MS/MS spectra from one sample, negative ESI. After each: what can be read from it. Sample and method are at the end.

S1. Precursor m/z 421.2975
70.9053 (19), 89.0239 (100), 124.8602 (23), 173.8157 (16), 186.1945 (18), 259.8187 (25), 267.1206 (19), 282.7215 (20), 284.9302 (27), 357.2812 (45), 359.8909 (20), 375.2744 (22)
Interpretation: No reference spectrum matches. Formula candidates: C25H41O5-, score 0.12. Mass differences fit CH2O2 + H2O to 357.2812. The spectrum may be mixed. Observed at 0.4 min. Energy setting: 35.

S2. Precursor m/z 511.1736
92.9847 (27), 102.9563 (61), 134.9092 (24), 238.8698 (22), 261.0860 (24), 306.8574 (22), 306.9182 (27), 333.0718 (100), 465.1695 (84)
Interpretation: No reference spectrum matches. Formula candidates: C27H31N2O4S2-, score 0.18. Mass differences fit CH2O2 to 465.1695. The spectrum may be mixed. Observed at 0.4 min. Energy setting: 35.

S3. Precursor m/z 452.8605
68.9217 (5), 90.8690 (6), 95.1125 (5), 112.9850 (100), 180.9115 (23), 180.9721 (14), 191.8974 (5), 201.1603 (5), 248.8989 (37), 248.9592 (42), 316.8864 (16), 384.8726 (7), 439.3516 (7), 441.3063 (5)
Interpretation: Reads as inorganic or metal-containing ion. The spectrum may be mixed. Observed at 0.4 min. Energy setting: 35.

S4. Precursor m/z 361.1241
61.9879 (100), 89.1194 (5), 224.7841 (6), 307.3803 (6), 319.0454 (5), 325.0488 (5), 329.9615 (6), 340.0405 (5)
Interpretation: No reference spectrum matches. Formula candidates: C14H21N2O9-, score 0.10. Observed at 0.4 min. Energy setting: 35.

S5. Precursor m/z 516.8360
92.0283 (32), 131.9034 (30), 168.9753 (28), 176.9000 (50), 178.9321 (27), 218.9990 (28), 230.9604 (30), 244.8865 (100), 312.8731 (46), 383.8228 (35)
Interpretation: Reads as inorganic or metal-containing ion. The spectrum may be mixed. Observed at 0.4 min. Energy setting: 35.

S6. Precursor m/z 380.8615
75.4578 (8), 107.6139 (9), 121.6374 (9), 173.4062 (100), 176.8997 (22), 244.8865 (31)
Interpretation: Reads as inorganic or metal-containing ion. A better scan would help confirm this. The spectrum may be mixed. Observed at 0.5 min. Energy setting: 35.

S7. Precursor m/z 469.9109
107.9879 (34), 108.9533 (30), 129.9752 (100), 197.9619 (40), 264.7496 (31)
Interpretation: Reads as inorganic or metal-containing ion. Observed at 0.5 min. Energy setting: 35.

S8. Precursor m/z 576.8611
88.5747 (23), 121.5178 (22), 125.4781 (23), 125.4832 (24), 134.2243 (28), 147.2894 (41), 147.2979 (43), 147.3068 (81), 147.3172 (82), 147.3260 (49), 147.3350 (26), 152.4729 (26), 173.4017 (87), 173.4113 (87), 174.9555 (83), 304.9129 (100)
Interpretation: Reads as inorganic or metal-containing ion. A better scan would help confirm this. Observed at 0.5 min. Energy setting: 35.

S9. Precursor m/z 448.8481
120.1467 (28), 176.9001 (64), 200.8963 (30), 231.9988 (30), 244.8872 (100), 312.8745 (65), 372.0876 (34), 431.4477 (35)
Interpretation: Reads as inorganic or metal-containing ion. A better scan would help confirm this. The spectrum may be mixed. Observed at 0.6 min. Energy setting: 35.

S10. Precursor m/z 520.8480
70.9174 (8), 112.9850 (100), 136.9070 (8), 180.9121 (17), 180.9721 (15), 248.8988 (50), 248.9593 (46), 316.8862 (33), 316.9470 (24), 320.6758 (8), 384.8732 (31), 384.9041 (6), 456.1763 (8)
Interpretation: Reads as inorganic or metal-containing ion. The spectrum may be mixed. Observed at 0.6 min. Energy setting: 35.

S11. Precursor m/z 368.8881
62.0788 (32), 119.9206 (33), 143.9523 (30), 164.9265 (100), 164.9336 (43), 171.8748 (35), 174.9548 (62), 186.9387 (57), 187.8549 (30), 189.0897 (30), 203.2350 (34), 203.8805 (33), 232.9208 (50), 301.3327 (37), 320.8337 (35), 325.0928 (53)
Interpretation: Reads as inorganic or metal-containing ion. The spectrum may be mixed. Observed at 0.6 min. Energy setting: 35.

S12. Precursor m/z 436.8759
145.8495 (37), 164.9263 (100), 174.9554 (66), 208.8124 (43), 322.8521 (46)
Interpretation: Reads as inorganic or metal-containing ion. Observed at 0.6 min. Energy setting: 35.

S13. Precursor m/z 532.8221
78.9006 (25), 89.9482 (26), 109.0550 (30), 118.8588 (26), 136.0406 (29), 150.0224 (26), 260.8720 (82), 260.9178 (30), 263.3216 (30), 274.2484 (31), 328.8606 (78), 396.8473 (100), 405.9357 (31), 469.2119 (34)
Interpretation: Reads as inorganic or metal-containing ion. Observed at 0.7 min. Energy setting: 35.

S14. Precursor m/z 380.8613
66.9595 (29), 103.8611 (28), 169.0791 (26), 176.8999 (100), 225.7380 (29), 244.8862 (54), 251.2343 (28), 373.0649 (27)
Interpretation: Reads as inorganic or metal-containing ion. The spectrum may be mixed. Observed at 0.7 min. Energy setting: 35.

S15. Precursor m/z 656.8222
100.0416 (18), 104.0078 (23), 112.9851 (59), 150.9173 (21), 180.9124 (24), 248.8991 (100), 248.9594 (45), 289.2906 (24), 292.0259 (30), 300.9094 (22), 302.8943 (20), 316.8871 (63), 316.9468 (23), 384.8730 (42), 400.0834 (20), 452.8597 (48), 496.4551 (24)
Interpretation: Reads as inorganic or metal-containing ion. Observed at 0.7 min. Energy setting: 35.

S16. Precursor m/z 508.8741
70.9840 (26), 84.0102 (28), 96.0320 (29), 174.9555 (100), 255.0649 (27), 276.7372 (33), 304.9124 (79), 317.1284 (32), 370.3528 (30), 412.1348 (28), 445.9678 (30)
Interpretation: Reads as inorganic or metal-containing ion. A better scan would help confirm this. The spectrum may be mixed. Observed at 0.7 min. Energy setting: 35.

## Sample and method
Source: Homo sapiens
Mass spectrometer: Obitrap ID-X Tribrid
Method: HILIC, negative ESI, metabolomics
Decomposition stage: Skeletonised
Time: 790 days post-mortem
Material: tibial bone
Clinical group: deceased body donor
Title: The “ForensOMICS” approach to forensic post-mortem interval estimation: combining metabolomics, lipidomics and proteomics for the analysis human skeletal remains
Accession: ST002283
